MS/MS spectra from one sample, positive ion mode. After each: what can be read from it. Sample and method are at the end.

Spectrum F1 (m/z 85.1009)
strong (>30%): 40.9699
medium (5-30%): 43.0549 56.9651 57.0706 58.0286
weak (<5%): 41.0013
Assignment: Ion formula C6H13+; adduct and structure open. Some main peaks are unassigned, so the spectrum may be mixed. RT 4815 s.

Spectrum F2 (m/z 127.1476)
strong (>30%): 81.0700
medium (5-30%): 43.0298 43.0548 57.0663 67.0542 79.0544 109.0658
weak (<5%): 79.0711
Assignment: Tentative composition C9H19+. This spectrum alone may not be enough to confirm it. Some main peaks are unassigned, so the spectrum may be mixed. RT 4821 s.

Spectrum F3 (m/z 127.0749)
strong (>30%): 43.0531 67.0550 [C5H7+ (loss of C2H4O2)] 81.0696 [C6H9+ (loss of CH2O2)]
medium (5-30%): 41.0387 [C3H5+ (loss of C4H6O2)] 57.0668 71.0601 79.0556 84.9599 127.0753 [C7H11O2+ precursor]
weak (<5%): 57.9359 79.0865 82.0641
Assignment: Tentative composition C7H11O2+. This spectrum alone may not be enough to confirm it. Estimated probability 0.83. RT 4793 s.

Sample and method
Source: Homo sapiens
Mass spectrometer: 6545 Q-TOF LC/MS
Run details: a blank or control run
Title: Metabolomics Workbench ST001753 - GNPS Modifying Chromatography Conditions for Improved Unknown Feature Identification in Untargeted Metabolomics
